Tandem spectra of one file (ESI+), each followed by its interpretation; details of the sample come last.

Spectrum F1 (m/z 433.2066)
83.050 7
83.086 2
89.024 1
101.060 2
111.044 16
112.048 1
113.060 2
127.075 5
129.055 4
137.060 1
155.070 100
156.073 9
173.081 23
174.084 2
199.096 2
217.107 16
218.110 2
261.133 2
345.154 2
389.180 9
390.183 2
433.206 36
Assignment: Tentatively 1,4,7,14,17,20-hexaoxacyclohexacosane-8,13,21,26-tetrone, O=C1CCCCC(=O)OCCOCCOC(=O)CCCCC(=O)OCCOCCO1 (C20H32O10, [M+H]+). Estimated probability 0.67. Elutes at 312 s.
Structure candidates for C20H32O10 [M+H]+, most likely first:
- 1,4,7,14,17,20-hexaoxacyclohexacosane-8,13,21,26-tetrone, O=C1CCCCC(=O)OCCOCCOC(=O)CCCCC(=O)OCCOCCO1 (0.67)
- something else (0.33)
Annotated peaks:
- 433.206: C20H33O10+ precursor
- 389.180: C18H29O9+ loss of C2H4O
- 217.107: C10H17O5+
- 127.075: C7H11O2+
- 111.044: C6H7O2+
- 83.050: C5H7O+

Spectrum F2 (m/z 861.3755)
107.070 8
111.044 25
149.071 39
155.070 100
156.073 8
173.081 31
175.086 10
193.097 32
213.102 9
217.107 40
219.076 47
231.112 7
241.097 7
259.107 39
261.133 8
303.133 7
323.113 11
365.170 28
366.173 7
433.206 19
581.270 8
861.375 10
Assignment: By mass alone: 107.070 C4H11O3+. No formula scored well. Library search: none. Elutes at 312 s.

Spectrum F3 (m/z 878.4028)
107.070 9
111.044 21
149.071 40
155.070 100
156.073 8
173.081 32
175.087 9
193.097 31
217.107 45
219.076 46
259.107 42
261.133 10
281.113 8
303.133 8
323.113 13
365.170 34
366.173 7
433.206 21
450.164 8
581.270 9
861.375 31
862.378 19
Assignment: Tentative composition C41H60N5O16+. Estimated probability 0.58. Elutes at 313 s.
Annotated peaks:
- 862.378: C40H56N5O16+ loss of CH4
- 861.375: C41H57N4O16+ loss of NH3
- 281.113: C13H17N2O5+
- 259.107: C14H15N2O3+
- 219.076: C11H11N2O3+
- 217.107: C10H17O5+
- 193.097: C10H13N2O2+
- 149.071: C8H9N2O+
- 111.044: C6H7O2+
- 107.070: C4H11O3+

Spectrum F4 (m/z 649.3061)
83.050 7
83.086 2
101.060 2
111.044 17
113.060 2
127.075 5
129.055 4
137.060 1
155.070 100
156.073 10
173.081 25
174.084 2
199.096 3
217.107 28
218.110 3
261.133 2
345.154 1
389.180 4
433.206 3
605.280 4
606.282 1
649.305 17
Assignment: Tentative composition C30H49O15+. Estimated probability 0.66. Elutes at 314 s.
Structure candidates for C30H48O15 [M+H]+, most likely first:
- O=C1CCCCC(=O)OCCOCCOC(=O)CCCCC(=O)OCCOCCOC(=O)CCCCC(=O)OCCOCCO1 (in silico) (0.22)
- something else (0.78)
Annotated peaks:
- 649.305: C30H49O15+ precursor
- 605.280: C28H45O14+ loss of C2H4O
- 217.107: C10H17O5+
- 129.055: C6H9O3+
- 127.075: C7H11O2+
- 111.044: C6H7O2+
- 83.050: C5H7O+

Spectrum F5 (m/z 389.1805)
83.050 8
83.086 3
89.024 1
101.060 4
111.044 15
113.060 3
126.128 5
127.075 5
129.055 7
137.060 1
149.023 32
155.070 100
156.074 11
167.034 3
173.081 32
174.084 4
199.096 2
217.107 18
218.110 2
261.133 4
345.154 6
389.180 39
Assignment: Tentatively 1,4,7,14,17-pentaoxacyclotricosane-8,13,18,23-tetrone, O=C1CCCCC(=O)OCCOC(=O)CCCCC(=O)OCCOCCO1 (C18H28O9, [M+H]+). Estimated probability 0.65. Elutes at 314 s.
Structure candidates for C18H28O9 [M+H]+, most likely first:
- 1,4,7,14,17-pentaoxacyclotricosane-8,13,18,23-tetrone, O=C1CCCCC(=O)OCCOC(=O)CCCCC(=O)OCCOCCO1 (0.65)
- something else (0.35)
Annotated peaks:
- 389.180: C18H29O9+ precursor
- 345.154: C16H25O8+ loss of C2H4O
- 261.133: C12H21O6+
- 217.107: C10H17O5+
- 149.023: C8H5O3+
- 129.055: C6H9O3+
- 127.075: C7H11O2+
- 111.044: C6H7O2+
- 83.050: C5H7O+

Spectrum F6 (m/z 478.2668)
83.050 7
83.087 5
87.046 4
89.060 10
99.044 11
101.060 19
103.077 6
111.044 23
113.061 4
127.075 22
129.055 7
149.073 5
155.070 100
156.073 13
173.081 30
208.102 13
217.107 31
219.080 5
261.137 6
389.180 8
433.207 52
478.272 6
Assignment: By mass alone: 103.077 C5H11O2+, 89.060 C4H9O2+. No formula scored well. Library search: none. Elutes at 315 s.

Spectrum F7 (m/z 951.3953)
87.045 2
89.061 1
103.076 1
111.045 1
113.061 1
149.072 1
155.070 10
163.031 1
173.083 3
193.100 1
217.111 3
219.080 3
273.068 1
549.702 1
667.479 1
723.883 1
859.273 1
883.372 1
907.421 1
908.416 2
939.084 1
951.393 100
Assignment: By mass alone: 111.045 C6H7O2+, 89.061 C4H9O2+, 87.045 C4H7O2+. No formula scored well. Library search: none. Elutes at 316 s.

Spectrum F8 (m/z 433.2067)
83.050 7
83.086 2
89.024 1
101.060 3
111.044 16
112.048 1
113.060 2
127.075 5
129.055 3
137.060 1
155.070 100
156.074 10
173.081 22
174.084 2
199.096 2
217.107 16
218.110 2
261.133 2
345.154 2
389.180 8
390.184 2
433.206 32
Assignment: Tentatively 1,4,7,14,17,20-hexaoxacyclohexacosane-8,13,21,26-tetrone, O=C1CCCCC(=O)OCCOCCOC(=O)CCCCC(=O)OCCOCCO1 (C20H32O10, [M+H]+). Estimated probability 0.67. Elutes at 317 s.
Structure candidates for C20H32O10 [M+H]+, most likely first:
- 1,4,7,14,17,20-hexaoxacyclohexacosane-8,13,21,26-tetrone, O=C1CCCCC(=O)OCCOCCOC(=O)CCCCC(=O)OCCOCCO1 (0.67)
- something else (0.33)
Annotated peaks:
- 433.206: C20H33O10+ precursor
- 389.180: C18H29O9+ loss of C2H4O
- 217.107: C10H17O5+
- 127.075: C7H11O2+
- 111.044: C6H7O2+
- 83.050: C5H7O+

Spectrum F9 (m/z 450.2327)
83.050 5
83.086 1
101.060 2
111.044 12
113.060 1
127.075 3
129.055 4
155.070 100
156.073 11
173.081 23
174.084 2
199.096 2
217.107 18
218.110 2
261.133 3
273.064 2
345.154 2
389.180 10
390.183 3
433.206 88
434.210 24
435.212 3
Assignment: Likely 1,4,7,14,17,20-hexaoxacyclohexacosane-8,13,21,26-tetrone, O=C1CCCCC(=O)OCCOCCOC(=O)CCCCC(=O)OCCOCCO1 (C20H32O10, [M+NH4]+). Likely class: Carboxylic acids and derivatives. Estimated probability 0.74. Elutes at 317 s.
Structure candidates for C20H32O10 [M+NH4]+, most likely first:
- 1,4,7,14,17,20-hexaoxacyclohexacosane-8,13,21,26-tetrone, O=C1CCCCC(=O)OCCOCCOC(=O)CCCCC(=O)OCCOCCO1 (0.74)
- something else (0.26)
Annotated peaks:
- 433.206: C20H33O10+ loss of NH3
- 389.180: C18H29O9+ loss of C2H7NO
- 217.107: C10H17O5+
- 111.044: C6H7O2+
- 83.050: C5H7O+

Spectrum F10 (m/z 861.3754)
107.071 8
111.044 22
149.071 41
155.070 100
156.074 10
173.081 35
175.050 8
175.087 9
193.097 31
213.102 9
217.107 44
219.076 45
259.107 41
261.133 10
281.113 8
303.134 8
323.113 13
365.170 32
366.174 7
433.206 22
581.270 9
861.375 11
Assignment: By mass alone: 107.071 C4H11O3+. No formula scored well. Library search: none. Elutes at 318 s.

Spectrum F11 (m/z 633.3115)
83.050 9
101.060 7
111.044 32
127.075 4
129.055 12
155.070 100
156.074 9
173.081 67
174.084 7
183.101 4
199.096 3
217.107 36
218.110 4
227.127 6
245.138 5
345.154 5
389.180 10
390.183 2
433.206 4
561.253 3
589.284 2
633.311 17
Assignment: Tentative composition C30H49O14+. Estimated probability 0.69. Elutes at 319 s.
Annotated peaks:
- 633.311: C30H49O14+ precursor
- 433.206: C20H33O10+
- 389.180: C18H29O9+
- 345.154: C16H25O8+
- 245.138: C12H21O5+
- 227.127: C12H19O4+
- 217.107: C10H17O5+
- 183.101: C10H15O3+
- 129.055: C6H9O3+
- 127.075: C7H11O2+
- 111.044: C6H7O2+
- 101.060: C5H9O2+
- 83.050: C5H7O+

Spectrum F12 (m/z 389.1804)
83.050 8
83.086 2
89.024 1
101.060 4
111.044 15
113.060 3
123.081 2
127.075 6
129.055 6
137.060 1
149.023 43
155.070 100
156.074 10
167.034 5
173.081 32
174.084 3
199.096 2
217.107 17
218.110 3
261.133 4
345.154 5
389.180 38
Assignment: Tentatively 1,4,7,14,17-pentaoxacyclotricosane-8,13,18,23-tetrone, O=C1CCCCC(=O)OCCOC(=O)CCCCC(=O)OCCOCCO1 (C18H28O9, [M+H]+). Estimated probability 0.65. Elutes at 320 s.
Structure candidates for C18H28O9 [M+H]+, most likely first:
- 1,4,7,14,17-pentaoxacyclotricosane-8,13,18,23-tetrone, O=C1CCCCC(=O)OCCOC(=O)CCCCC(=O)OCCOCCO1 (0.65)
- something else (0.35)
Annotated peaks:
- 389.180: C18H29O9+ precursor
- 345.154: C16H25O8+ loss of C2H4O
- 217.107: C10H17O5+
- 167.034: C8H7O4+
- 149.023: C8H5O3+
- 129.055: C6H9O3+
- 127.075: C7H11O2+
- 111.044: C6H7O2+
- 83.050: C5H7O+

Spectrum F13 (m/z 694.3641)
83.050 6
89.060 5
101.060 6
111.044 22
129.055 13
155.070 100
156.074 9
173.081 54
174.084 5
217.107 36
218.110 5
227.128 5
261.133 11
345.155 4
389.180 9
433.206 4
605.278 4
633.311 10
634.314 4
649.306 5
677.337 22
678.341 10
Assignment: Tentative composition C32H56NO15+. Estimated probability 0.53. Elutes at 321 s.
Annotated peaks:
- 677.337: C32H53O15+ loss of NH3
- 649.306: C30H49O15+ loss of C2H7N
- 633.311: C30H49O14+ loss of C2H7NO
- 605.278: C28H45O14+ loss of C4H11NO
- 389.180: C18H29O9+
- 261.133: C12H21O6+
- 227.128: C12H19O4+
- 217.107: C10H17O5+
- 129.055: C6H9O3+
- 111.044: C6H7O2+
- 101.060: C5H9O2+
- 89.060: C4H9O2+
- 83.050: C5H7O+

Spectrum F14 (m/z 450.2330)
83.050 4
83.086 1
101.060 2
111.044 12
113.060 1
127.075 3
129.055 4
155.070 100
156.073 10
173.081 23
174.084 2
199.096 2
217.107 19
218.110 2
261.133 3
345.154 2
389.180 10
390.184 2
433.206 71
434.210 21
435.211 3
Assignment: Likely 1,4,7,14,17,20-hexaoxacyclohexacosane-8,13,21,26-tetrone, O=C1CCCCC(=O)OCCOCCOC(=O)CCCCC(=O)OCCOCCO1 (C20H32O10, [M+NH4]+). Likely class: Carboxylic acids and derivatives. Estimated probability 0.74. Elutes at 323 s.
Structure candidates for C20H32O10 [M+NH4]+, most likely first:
- 1,4,7,14,17,20-hexaoxacyclohexacosane-8,13,21,26-tetrone, O=C1CCCCC(=O)OCCOCCOC(=O)CCCCC(=O)OCCOCCO1 (0.74)
- something else (0.26)
Annotated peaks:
- 433.206: C20H33O10+ loss of NH3
- 389.180: C18H29O9+ loss of C2H7NO
- 217.107: C10H17O5+
- 129.055: C6H9O3+
- 111.044: C6H7O2+
- 83.050: C5H7O+

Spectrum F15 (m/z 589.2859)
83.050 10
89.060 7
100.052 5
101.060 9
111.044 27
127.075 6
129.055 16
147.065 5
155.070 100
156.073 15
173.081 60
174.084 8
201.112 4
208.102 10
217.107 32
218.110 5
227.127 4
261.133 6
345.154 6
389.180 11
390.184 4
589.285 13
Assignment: Tentative composition C28H45O13+. Estimated probability 0.85. Elutes at 325 s.
Annotated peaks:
- 589.285: C28H45O13+ precursor
- 389.180: C18H29O9+
- 345.154: C16H25O8+
- 261.133: C12H21O6+
- 227.127: C12H19O4+
- 217.107: C10H17O5+
- 201.112: C10H17O4+
- 147.065: C6H11O4+
- 129.055: C6H9O3+
- 127.075: C7H11O2+
- 111.044: C6H7O2+
- 101.060: C5H9O2+
- 89.060: C4H9O2+
- 83.050: C5H7O+

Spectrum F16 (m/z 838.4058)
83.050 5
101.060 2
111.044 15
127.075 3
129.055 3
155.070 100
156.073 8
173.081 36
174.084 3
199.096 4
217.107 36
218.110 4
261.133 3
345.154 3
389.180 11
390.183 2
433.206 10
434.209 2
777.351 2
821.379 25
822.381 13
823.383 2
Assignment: C38H64NO19+; most likely C38H60O19 as [M+NH4]+. No structure assigned. Estimated probability 0.89. Elutes at 327 s.
Annotated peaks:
- 822.381: C37H60NO19+ loss of CH4
- 821.379: C38H61O19+ loss of NH3
- 433.206: C20H33O10+
- 389.180: C18H29O9+
- 217.107: C10H17O5+
- 111.044: C6H7O2+
- 83.050: C5H7O+

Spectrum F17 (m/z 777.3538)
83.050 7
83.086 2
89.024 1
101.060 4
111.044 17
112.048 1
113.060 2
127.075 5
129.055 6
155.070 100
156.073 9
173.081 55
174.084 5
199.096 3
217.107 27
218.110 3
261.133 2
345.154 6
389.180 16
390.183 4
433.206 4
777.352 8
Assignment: Tentative composition C36H57O18+. Another ion of the same compound would help confirm this. Estimated probability 0.71. Elutes at 328 s.
Annotated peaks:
- 777.352: C36H57O18+ precursor
- 389.180: C18H29O9+
- 345.154: C16H25O8+
- 217.107: C10H17O5+
- 129.055: C6H9O3+
- 127.075: C7H11O2+
- 111.044: C6H7O2+
- 83.050: C5H7O+

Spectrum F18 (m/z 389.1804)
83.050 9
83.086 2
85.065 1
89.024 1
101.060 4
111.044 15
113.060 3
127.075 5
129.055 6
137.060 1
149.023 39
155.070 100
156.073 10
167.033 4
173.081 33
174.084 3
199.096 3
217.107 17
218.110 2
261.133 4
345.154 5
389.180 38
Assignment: Tentatively 1,4,7,14,17-pentaoxacyclotricosane-8,13,18,23-tetrone, O=C1CCCCC(=O)OCCOC(=O)CCCCC(=O)OCCOCCO1 (C18H28O9, [M+H]+). Estimated probability 0.65. Elutes at 331 s.
Structure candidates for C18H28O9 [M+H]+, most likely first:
- 1,4,7,14,17-pentaoxacyclotricosane-8,13,18,23-tetrone, O=C1CCCCC(=O)OCCOC(=O)CCCCC(=O)OCCOCCO1 (0.65)
- something else (0.35)
Annotated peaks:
- 389.180: C18H29O9+ precursor
- 345.154: C16H25O8+ loss of C2H4O
- 261.133: C12H21O6+
- 217.107: C10H17O5+
- 149.023: C8H5O3+
- 129.055: C6H9O3+
- 127.075: C7H11O2+
- 111.044: C6H7O2+
- 83.050: C5H7O+

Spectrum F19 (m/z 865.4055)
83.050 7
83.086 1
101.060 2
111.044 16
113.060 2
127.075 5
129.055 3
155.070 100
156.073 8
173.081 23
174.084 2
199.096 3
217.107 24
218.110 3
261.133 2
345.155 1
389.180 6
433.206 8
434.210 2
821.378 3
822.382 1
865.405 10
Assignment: Tentative composition C40H65O20+. Estimated probability 0.81. Elutes at 333 s.
Annotated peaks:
- 865.405: C40H65O20+ precursor
- 433.206: C20H33O10+
- 389.180: C18H29O9+
- 217.107: C10H17O5+
- 127.075: C7H11O2+
- 111.044: C6H7O2+
- 83.050: C5H7O+

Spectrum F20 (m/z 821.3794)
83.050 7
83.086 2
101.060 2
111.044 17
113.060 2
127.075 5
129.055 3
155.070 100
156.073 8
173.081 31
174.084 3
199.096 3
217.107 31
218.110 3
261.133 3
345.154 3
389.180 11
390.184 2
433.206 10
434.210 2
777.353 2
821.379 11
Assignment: Tentative composition C38H61O19+. Estimated probability 0.58. Elutes at 333 s.
Structure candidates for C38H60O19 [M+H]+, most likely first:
- O=C1CCCCC(=O)OCCOCCOC(=O)CCCCC(=O)OCCOC(=O)CCCCC(=O)OCCOCCOC(=O)CCCCC(=O)OCCOCCO1 (in silico) (0.18)
- something else (0.82)
Annotated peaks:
- 821.379: C38H61O19+ precursor
- 433.206: C20H33O10+
- 389.180: C18H29O9+
- 217.107: C10H17O5+
- 127.075: C7H11O2+
- 111.044: C6H7O2+
- 83.050: C5H7O+

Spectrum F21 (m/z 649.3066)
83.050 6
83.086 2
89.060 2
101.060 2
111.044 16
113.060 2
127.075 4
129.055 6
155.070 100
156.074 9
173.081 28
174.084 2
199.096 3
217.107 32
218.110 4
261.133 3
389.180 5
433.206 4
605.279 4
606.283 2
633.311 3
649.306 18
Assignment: Tentative composition C30H49O15+. Estimated probability 0.66. Elutes at 335 s.
Structure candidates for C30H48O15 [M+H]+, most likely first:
- O=C1CCCCC(=O)OCCOCCOC(=O)CCCCC(=O)OCCOCCOC(=O)CCCCC(=O)OCCOCCO1 (in silico) (0.22)
- something else (0.78)
Annotated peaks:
- 649.306: C30H49O15+ precursor
- 605.279: C28H45O14+ loss of C2H4O
- 389.180: C18H29O9+
- 217.107: C10H17O5+
- 129.055: C6H9O3+
- 127.075: C7H11O2+
- 111.044: C6H7O2+
- 83.050: C5H7O+

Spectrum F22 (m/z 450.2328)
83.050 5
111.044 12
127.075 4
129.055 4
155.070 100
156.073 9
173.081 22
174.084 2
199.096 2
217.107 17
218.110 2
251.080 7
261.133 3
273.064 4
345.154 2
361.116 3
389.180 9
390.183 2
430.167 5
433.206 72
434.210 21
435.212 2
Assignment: Likely 1,4,7,14,17,20-hexaoxacyclohexacosane-8,13,21,26-tetrone, O=C1CCCCC(=O)OCCOCCOC(=O)CCCCC(=O)OCCOCCO1 (C20H32O10, [M+NH4]+). Likely class: Carboxylic acids and derivatives. Estimated probability 0.74. Elutes at 336 s.
Structure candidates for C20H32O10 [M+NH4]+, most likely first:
- 1,4,7,14,17,20-hexaoxacyclohexacosane-8,13,21,26-tetrone, O=C1CCCCC(=O)OCCOCCOC(=O)CCCCC(=O)OCCOCCO1 (0.74)
- something else (0.26)
Annotated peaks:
- 433.206: C20H33O10+ loss of NH3
- 389.180: C18H29O9+ loss of C2H7NO
- 217.107: C10H17O5+
- 127.075: C7H11O2+
- 111.044: C6H7O2+
- 83.050: C5H7O+

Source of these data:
Species: Homo sapiens
MS platform: Q Exactive
Study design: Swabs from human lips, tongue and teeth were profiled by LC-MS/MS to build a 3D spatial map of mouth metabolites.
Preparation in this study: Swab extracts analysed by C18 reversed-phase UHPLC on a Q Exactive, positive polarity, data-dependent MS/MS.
Method: C18 RP-UHPLC, Q Exactive, positive mode
Material: mouth swab
Study: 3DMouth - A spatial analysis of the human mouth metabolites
Keywords: Human, Swab, Mouth, Teeth
